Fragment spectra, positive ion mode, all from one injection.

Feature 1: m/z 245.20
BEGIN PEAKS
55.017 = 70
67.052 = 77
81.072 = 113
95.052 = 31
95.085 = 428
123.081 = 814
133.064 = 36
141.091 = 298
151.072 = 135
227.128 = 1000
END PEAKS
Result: Reads as inorganic or metal-containing ion. This scan alone may not settle the call. Confidence 0.78. It comes off at 347 s.

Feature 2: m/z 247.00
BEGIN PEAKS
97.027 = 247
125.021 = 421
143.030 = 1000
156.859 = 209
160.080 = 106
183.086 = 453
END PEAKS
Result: Reads as inorganic or metal-containing ion. This scan alone may not settle the call. Confidence 0.78. It comes off at 347 s.

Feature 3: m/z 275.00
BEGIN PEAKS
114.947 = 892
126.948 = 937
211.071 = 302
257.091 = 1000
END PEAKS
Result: Reads as inorganic or metal-containing ion. This scan alone may not settle the call. Confidence 0.78. It comes off at 347 s.

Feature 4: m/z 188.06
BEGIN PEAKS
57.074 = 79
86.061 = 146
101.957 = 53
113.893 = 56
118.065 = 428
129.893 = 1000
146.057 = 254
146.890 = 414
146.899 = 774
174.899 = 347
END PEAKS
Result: Reads as inorganic or metal-containing ion. Confidence 0.80. It comes off at 347 s.

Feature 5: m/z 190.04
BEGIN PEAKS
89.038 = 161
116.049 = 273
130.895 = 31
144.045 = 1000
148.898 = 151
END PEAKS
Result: Reads as inorganic or metal-containing ion. This scan alone may not settle the call. Confidence 0.78. It comes off at 348 s.

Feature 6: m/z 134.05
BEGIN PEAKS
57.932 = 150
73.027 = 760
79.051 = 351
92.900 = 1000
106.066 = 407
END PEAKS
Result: Reads as inorganic or metal-containing ion. This scan alone may not settle the call. Confidence 0.78. It comes off at 348 s.

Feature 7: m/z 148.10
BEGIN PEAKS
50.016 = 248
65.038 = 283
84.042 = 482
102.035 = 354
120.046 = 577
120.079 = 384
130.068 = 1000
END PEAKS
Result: Reads as inorganic or metal-containing ion. This scan alone may not settle the call. Confidence 0.76. It comes off at 348 s.

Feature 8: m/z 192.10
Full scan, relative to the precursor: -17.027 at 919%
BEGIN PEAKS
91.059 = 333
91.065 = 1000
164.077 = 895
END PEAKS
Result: Reads as inorganic or metal-containing ion. This scan alone may not settle the call. Confidence 0.78. It comes off at 348 s.

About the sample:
Sample origin: Mus musculus
Instrument: ABI Sciex 5600 TripleTOF
Study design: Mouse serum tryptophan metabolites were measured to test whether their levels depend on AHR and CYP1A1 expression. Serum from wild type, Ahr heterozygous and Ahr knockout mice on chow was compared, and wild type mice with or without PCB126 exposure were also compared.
Treatment: none (chow diet)
Material: serum
Genotype: Ahr heterozygous (Ahr+/-)
Sample: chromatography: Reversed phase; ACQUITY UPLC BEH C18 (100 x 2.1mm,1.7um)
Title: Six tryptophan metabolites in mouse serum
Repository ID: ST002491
